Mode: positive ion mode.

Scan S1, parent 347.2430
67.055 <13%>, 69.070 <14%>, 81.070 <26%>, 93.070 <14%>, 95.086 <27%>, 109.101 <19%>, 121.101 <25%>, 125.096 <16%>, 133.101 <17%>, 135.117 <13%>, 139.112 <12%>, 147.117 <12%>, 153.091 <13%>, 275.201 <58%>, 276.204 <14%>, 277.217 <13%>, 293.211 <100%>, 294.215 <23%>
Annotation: C18H35O6+; most likely C18H34O6 as [M+H]+. No structure assigned. Class: Fatty Acyls. tR 226 s.
Candidates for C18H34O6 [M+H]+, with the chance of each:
Phloionic acid, O=C(O)CCCCCCCC(O)C(O)CCCCCCCC(=O)O: 30%
something else: 70%
Annotated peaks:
67.055: C5H7+
69.070: C5H9+
81.070: C6H9+
93.070: C7H9+
95.086: C7H11+
109.101: C8H13+
121.101: C9H13+
125.096: C8H13O+
133.101: C10H13+
135.117: C10H15+
139.112: C9H15O+
147.117: C11H15+
153.091: C9H13O2+ (loss of C9H22O4)
275.201: C18H27O2+ (loss of H8O4)
293.211: C18H29O3+ (loss of 3 H2O)

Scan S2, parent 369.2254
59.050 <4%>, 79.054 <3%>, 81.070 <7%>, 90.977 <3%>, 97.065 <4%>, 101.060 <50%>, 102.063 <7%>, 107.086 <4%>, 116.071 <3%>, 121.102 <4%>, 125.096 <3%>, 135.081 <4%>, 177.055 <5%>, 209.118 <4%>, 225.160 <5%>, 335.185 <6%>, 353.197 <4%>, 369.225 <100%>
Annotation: A weak lead: FA 18:1;O4, C18H34O6, [M+Na]+. This ion alone may not settle the call. tR 227 s.
Annotated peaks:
59.050: C3H7O+
79.054: C6H7+
81.070: C6H9+
97.065: C6H9O+
101.060: C5H9O2+
107.086: C8H11+
121.102: C9H13+
125.096: C8H13O+
135.081: C9H11O+
369.225: C18H34NaO6+ (precursor)

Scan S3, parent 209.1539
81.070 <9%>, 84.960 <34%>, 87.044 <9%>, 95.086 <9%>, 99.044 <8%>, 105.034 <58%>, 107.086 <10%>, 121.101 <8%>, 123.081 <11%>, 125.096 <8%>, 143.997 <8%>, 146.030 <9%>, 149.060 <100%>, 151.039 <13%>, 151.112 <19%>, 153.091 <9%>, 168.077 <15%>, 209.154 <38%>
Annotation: Tentative composition C13H21O2+. Much of the strong signal is not assigned to this ion. tR 227 s.

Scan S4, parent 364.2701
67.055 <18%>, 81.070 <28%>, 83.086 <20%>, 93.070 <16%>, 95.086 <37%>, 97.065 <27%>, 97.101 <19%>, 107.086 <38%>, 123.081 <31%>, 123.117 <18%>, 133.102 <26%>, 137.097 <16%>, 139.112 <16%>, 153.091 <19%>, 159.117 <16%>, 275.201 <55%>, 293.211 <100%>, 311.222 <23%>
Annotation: [M+NH4]+ of C18H34O6; probably Phloionic acid, O=C(O)CCCCCCCC(O)C(O)CCCCCCCC(=O)O or a near isomer. tR 228 s.
Candidates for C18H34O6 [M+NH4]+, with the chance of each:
Phloionic acid, O=C(O)CCCCCCCC(O)C(O)CCCCCCCC(=O)O: 71%
something else: 29%
Annotated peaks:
67.055: C5H7+
81.070: C6H9+
83.086: C6H11+
93.070: C7H9+
95.086: C7H11+
97.065: C6H9O+
97.101: C7H13+
107.086: C8H11+
123.081: C8H11O+
123.117: C9H15+
133.102: C10H13+
137.097: C9H13O+
139.112: C9H15O+
153.091: C9H13O2+
159.117: C12H15+
275.201: C18H27O2+ (loss of H11NO4)
293.211: C18H29O3+ (loss of H9NO3)
311.222: C18H31O4+ (loss of 2 H2O + NH3)

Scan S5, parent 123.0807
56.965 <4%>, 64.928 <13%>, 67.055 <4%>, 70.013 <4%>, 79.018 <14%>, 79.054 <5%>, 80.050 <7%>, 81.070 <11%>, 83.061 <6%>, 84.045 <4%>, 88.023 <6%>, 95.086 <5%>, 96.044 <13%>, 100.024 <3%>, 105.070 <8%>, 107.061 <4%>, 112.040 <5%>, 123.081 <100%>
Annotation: C8H11O+; most likely C8H10O as [M+H]+. No structure assigned. tR 228 s.

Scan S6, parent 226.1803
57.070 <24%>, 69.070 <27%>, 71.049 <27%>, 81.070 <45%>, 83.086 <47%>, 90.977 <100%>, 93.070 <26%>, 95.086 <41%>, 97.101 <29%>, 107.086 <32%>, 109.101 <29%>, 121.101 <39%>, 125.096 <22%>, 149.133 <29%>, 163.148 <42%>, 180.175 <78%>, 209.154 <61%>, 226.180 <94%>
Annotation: Tentative composition C13H24NO2+. tR 230 s.
Annotated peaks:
57.070: C4H9+ (loss of C9H15NO2)
69.070: C5H9+ (loss of C8H15NO2)
71.049: C4H7O+ (loss of C9H17NO)
81.070: C6H9+ (loss of C7H15NO2)
83.086: C6H11+ (loss of C7H13NO2)
93.070: C7H9+ (loss of C6H15NO2)
95.086: C7H11+ (loss of C6H13NO2)
97.101: C7H13+ (loss of C6H11NO2)
107.086: C8H11+ (loss of C5H13NO2)
109.101: C8H13+ (loss of C5H11NO2)
121.101: C9H13+ (loss of C4H11NO2)
125.096: C8H13O+ (loss of C5H11NO)
149.133: C11H17+ (loss of C2H7NO2)
163.148: C12H19+ (loss of CH5NO2)
180.175: C12H22N+ (loss of CH2O2)
209.154: C13H21O2+ (loss of NH3)
226.180: C13H24NO2+ (precursor)

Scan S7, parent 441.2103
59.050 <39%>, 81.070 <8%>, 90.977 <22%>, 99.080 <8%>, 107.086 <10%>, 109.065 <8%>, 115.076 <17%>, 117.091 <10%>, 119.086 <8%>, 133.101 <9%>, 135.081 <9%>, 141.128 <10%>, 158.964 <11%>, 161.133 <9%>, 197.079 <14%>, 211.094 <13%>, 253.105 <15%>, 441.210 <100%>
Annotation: C20H34NaO9+; most likely C20H34O9 as [M+Na]+. No structure assigned. This scan alone may not settle the call. tR 230 s.
Annotated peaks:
59.050: C3H7O+
81.070: C6H9+
99.080: C6H11O+
107.086: C8H11+
109.065: C7H9O+
115.076: C6H11O2+
117.091: C6H13O2+
119.086: C9H11+
133.101: C10H13+
135.081: C9H11O+
141.128: C9H17O+
161.133: C12H17+
197.079: C8H14NaO4+
211.094: C9H16NaO4+
253.105: C11H18NaO5+ (loss of C9H16O4)
441.210: C20H34NaO9+ (precursor)

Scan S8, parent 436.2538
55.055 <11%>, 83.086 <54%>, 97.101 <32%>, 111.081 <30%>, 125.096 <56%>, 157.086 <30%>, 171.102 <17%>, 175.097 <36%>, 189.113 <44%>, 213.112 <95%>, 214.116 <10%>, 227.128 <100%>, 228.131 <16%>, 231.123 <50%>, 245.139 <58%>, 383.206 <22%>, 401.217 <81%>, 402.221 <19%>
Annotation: Tentative composition C20H38NO9+. tR 231 s.
Annotated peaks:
55.055: C4H7+
83.086: C6H11+
97.101: C7H13+
111.081: C7H11O+
125.096: C8H13O+
157.086: C8H13O3+
171.102: C9H15O3+
175.097: C8H15O4+
189.113: C9H17O4+
213.112: C11H17O4+
227.128: C12H19O4+
231.123: C11H19O5+
245.139: C12H21O5+ (loss of C8H17NO4)
383.206: C20H31O7+ (loss of 2 H2O + NH3)
401.217: C20H33O8+ (loss of H2O + NH3)

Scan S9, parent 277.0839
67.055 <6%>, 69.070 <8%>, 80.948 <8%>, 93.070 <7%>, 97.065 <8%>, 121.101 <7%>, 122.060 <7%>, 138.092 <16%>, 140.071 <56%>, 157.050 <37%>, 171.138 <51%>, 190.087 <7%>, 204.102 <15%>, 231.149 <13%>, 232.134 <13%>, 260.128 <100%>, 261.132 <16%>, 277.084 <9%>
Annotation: Ion formula C13H18KO4+; adduct and structure open. This ion alone may not settle the call. Much of the strong signal is not assigned to this ion. tR 231 s.

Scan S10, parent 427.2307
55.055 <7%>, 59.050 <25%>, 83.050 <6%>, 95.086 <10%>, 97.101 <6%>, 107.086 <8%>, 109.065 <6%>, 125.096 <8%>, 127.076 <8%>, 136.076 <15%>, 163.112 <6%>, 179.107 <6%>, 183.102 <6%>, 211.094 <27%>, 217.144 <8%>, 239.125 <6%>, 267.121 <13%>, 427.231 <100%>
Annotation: Tentative composition C20H36NaO8+. tR 231 s.
Annotated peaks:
55.055: C4H7+
59.050: C3H7O+
83.050: C5H7O+
95.086: C7H11+
97.101: C7H13+
107.086: C8H11+
109.065: C7H9O+
125.096: C8H13O+
127.076: C7H11O2+
163.112: C11H15O+
179.107: C11H15O2+
183.102: C10H15O3+
211.094: C9H16NaO4+
217.144: C11H21O4+
239.125: C11H20NaO4+ (loss of C9H16O4)
267.121: C12H20NaO5+ (loss of C8H16O3)
427.231: C20H36NaO8+ (precursor)

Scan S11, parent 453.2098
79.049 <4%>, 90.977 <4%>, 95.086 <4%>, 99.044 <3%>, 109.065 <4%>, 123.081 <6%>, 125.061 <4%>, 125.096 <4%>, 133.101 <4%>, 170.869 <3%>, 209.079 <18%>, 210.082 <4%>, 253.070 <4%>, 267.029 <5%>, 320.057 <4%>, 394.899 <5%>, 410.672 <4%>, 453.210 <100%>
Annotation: Tentative composition C21H34NaO9+. tR 232 s.

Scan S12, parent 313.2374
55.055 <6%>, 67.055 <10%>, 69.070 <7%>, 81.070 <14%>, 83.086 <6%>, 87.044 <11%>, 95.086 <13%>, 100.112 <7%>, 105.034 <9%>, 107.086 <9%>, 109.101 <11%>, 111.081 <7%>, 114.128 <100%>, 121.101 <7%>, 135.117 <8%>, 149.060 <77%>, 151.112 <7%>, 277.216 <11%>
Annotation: C18H33O4+; most likely C18H32O4 as [M+H]+. No structure assigned. tR 232 s.
Annotated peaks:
55.055: C4H7+
67.055: C5H7+
69.070: C5H9+
81.070: C6H9+
83.086: C6H11+
87.044: C4H7O2+
95.086: C7H11+
105.034: C7H5O+
107.086: C8H11+
109.101: C8H13+
111.081: C7H11O+
121.101: C9H13+ (loss of C9H20O4)
135.117: C10H15+ (loss of C8H18O4)
149.060: C9H9O2+ (loss of C9H24O2)
151.112: C10H15O+ (loss of C8H18O3)
277.216: C18H29O2+ (loss of 2 H2O)

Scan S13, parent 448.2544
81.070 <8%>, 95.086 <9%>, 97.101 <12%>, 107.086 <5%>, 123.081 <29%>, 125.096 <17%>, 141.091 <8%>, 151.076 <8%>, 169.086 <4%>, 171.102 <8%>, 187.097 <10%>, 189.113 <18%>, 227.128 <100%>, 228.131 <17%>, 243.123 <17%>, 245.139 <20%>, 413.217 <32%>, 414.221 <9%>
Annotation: Tentative composition C21H38NO9+. tR 233 s.
Annotated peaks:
81.070: C6H9+
95.086: C7H11+
97.101: C7H13+
107.086: C8H11+
123.081: C8H11O+
125.096: C8H13O+
141.091: C8H13O2+
151.076: C9H11O2+
169.086: C9H13O3+
171.102: C9H15O3+
187.097: C9H15O4+
189.113: C9H17O4+
227.128: C12H19O4+
243.123: C12H19O5+
245.139: C12H21O5+
413.217: C21H33O8+ (loss of H2O + NH3)

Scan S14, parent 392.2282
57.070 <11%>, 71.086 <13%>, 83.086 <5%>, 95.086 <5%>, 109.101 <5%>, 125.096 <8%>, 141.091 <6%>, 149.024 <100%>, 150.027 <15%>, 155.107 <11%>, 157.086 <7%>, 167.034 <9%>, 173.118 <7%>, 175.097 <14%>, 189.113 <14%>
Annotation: Low-mass fragments fit 173.118 C9H17O3+, 157.086 C8H13O3+, 155.107 C9H15O2+, 141.091 C8H13O2+, 125.096 C8H13O+, 109.101 C8H13+, 83.086 C6H11+, 71.086 C5H11+, 57.070 C4H9+. No formula scored well. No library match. tR 233 s.

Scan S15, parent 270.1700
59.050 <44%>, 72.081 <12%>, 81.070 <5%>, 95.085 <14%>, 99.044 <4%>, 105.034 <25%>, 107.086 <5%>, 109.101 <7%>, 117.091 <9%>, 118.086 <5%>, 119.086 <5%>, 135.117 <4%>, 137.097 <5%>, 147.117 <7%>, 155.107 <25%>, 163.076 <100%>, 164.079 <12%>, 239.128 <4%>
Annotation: Low-mass fragments fit 155.107 C9H15O2+, 147.117 C11H15+, 137.097 C9H13O+, 119.086 C9H11+, 118.086 C5H12NO2+, 117.091 C6H13O2+, 109.101 C8H13+, 95.085 C7H11+, 81.070 C6H9+, 72.081 C4H10N+, 59.050 C3H7O+. Tentative formulas, best first: C14H24NO4+ (80% of fragment height). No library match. tR 234 s.

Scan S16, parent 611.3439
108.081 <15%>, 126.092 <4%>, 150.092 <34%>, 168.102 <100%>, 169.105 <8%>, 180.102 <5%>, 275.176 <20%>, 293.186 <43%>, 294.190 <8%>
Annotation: Tentative composition C33H47N4O7+. Class: Tetrapyrroles and derivatives. tR 235 s.
Annotated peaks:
108.081: C7H10N+
126.092: C7H12NO+
150.092: C9H12NO+
168.102: C9H14NO2+
180.102: C10H14NO2+
275.176: C16H23N2O2+
293.186: C16H25N2O3+

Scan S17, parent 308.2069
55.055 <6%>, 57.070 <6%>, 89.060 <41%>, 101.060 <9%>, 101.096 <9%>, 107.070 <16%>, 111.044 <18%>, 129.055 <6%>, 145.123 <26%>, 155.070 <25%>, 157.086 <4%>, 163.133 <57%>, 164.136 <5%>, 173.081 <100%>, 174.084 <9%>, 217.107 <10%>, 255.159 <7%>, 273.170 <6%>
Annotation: Ion formula C14H30NO6+; adduct and structure open. tR 236 s.
Annotated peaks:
55.055: C4H7+
57.070: C4H9+
89.060: C4H9O2+
101.060: C5H9O2+
101.096: C6H13O+
107.070: C4H11O3+
111.044: C6H7O2+ (loss of C8H23NO4)
129.055: C6H9O3+ (loss of C8H21NO3)
145.123: C8H17O2+ (loss of C6H13NO4)
155.070: C8H11O3+ (loss of C6H19NO3)
157.086: C8H13O3+ (loss of C6H17NO3)
163.133: C8H19O3+ (loss of C6H11NO3)
255.159: C14H23O4+ (loss of 2 H2O + NH3)
273.170: C14H25O5+ (loss of H2O + NH3)

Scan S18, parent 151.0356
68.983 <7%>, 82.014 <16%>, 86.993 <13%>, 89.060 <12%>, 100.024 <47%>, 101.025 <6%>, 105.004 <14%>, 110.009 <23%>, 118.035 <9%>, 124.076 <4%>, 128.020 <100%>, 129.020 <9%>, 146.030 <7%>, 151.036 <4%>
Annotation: Probably not a sample metabolite as such: magnesium adduct ion, MgC5H7N2O2+. tR 237 s.

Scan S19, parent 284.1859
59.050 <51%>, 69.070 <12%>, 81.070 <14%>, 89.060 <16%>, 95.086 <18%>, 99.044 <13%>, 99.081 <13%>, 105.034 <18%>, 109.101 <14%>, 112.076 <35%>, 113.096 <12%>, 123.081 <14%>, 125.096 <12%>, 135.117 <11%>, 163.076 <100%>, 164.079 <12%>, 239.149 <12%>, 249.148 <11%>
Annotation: Tentative composition C15H26NO4+. tR 237 s.
Annotated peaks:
59.050: C3H7O+
69.070: C5H9+
81.070: C6H9+
95.086: C7H11+ (loss of C8H15NO4)
99.044: C5H7O2+ (loss of C10H19NO2)
99.081: C6H11O+ (loss of C9H15NO3)
105.034: C7H5O+ (loss of C8H21NO3)
109.101: C8H13+ (loss of C7H13NO4)
112.076: C6H10NO+ (loss of C9H16O3)
113.096: C7H13O+ (loss of C8H13NO3)
123.081: C8H11O+ (loss of C7H15NO3)
125.096: C8H13O+ (loss of C7H13NO3)
135.117: C10H15+ (loss of C5H11NO4)
249.148: C15H21O3+ (loss of H2O + NH3)

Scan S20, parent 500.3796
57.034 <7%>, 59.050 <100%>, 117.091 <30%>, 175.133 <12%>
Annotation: Likely PPG (8), CC(O)COC(C)COC(C)COC(C)COC(C)COC(C)COC(C)COC(C)CO (C24H50O9, [M+NH4]+). Class: Organooxygen compounds. tR 239 s.
Candidates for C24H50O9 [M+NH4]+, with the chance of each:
PPG (8), CC(O)COC(C)COC(C)COC(C)COC(C)COC(C)COC(C)COC(C)CO: 72%
CC(O)COC(C)COC(C)COC(C)COCC(C)OCC(C)OCC(C)OCC(C)O: 6%
something else: 22%
Annotated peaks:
57.034: C3H5O+
59.050: C3H7O+
117.091: C6H13O2+
175.133: C9H19O3+

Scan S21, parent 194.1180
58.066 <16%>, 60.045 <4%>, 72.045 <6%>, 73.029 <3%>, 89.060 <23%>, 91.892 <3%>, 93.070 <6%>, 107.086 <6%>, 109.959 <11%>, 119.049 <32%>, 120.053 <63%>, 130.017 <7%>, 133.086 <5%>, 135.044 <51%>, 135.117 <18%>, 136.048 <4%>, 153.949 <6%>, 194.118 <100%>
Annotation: C11H16NO2+; most likely C11H15NO2 as [M+H]+. No structure assigned. This scan alone may not settle the call. tR 239 s.
Annotated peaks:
58.066: C3H8N+ (loss of C8H8O2)
60.045: C2H6NO+ (loss of C9H10O)
72.045: C3H6NO+ (loss of C8H10O)
73.029: C3H5O2+ (loss of C8H11N)
93.070: C7H9+ (loss of C4H7NO2)
107.086: C8H11+ (loss of C3H5NO2)
119.049: C8H7O+ (loss of C3H9NO)
135.044: C8H7O2+ (loss of C3H9N)
135.117: C10H15+ (loss of CHNO2)
194.118: C11H16NO2+ (precursor)

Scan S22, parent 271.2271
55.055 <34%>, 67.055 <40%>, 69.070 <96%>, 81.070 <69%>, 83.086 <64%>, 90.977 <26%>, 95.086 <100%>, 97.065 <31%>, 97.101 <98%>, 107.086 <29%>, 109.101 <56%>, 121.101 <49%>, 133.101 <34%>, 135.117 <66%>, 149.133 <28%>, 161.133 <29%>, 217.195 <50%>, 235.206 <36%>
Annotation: Ion formula C16H31O3+; adduct and structure open. Class: Fatty Acyls. tR 240 s.
Annotated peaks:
55.055: C4H7+
67.055: C5H7+
69.070: C5H9+
81.070: C6H9+ (loss of C10H22O3)
83.086: C6H11+ (loss of C10H20O3)
95.086: C7H11+ (loss of C9H20O3)
97.065: C6H9O+ (loss of C10H22O2)
97.101: C7H13+ (loss of C9H18O3)
107.086: C8H11+ (loss of C8H20O3)
109.101: C8H13+ (loss of C8H18O3)
121.101: C9H13+ (loss of C7H18O3)
133.101: C10H13+ (loss of C6H18O3)
135.117: C10H15+ (loss of C6H16O3)
149.133: C11H17+ (loss of C5H14O3)
217.195: C16H25+ (loss of 3 H2O)
235.206: C16H27O+ (loss of 2 H2O)

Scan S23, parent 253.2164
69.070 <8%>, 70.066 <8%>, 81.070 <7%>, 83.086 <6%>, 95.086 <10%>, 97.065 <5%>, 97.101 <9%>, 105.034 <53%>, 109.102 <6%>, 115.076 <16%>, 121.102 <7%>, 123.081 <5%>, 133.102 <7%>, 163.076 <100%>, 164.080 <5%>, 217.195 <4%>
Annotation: Ion formula C16H29O2+; adduct and structure open. Much of the strong signal is not assigned to this ion. tR 240 s.

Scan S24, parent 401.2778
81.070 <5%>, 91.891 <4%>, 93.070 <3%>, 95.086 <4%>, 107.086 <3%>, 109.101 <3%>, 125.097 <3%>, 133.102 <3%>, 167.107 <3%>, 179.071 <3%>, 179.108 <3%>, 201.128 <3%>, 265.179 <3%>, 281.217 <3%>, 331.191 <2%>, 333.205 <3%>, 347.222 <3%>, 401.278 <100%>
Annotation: C22H38N2NaO3+; most likely C22H38N2O3 as [M+Na]+. No structure assigned. This ion alone may not settle the call. tR 240 s.
Annotated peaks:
81.070: C6H9+
93.070: C7H9+
95.086: C7H11+
107.086: C8H11+
109.101: C8H13+
125.097: C8H13O+
133.102: C10H13+
167.107: C10H15O2+
179.071: C10H11O3+
179.108: C11H15O2+
201.128: C14H17O+
265.179: C14H26NaO3+ (loss of C8H12N2)
401.278: C22H38N2NaO3+ (precursor)

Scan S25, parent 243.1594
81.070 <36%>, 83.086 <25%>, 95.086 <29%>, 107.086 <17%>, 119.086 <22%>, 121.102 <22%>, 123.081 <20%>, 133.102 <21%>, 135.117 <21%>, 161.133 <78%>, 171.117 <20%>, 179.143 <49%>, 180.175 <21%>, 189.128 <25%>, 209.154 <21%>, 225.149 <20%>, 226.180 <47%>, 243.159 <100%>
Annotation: A weak lead: FA 13:2;O2, C13H22O4, [M+H]+. tR 241 s.
Annotated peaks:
81.070: C6H9+ (loss of C7H14O4)
83.086: C6H11+ (loss of C7H12O4)
95.086: C7H11+ (loss of C6H12O4)
107.086: C8H11+ (loss of C5H12O4)
119.086: C9H11+ (loss of C4H12O4)
121.102: C9H13+ (loss of C4H10O4)
123.081: C8H11O+ (loss of C5H12O3)
133.102: C10H13+ (loss of C3H10O4)
135.117: C10H15+ (loss of C3H8O4)
161.133: C12H17+ (loss of CH6O4)
171.117: C13H15+ (loss of H8O4)
179.143: C12H19O+ (loss of CH2O2 + H2O)
189.128: C13H17O+ (loss of 3 H2O)
225.149: C13H21O3+ (loss of H2O)
243.159: C13H23O4+ (precursor)

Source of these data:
Source: Homo sapiens
MS platform: Q Exactive
Study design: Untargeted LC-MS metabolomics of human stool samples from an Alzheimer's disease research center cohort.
Material: stool
Title: U19 Stanford ADRC Samples
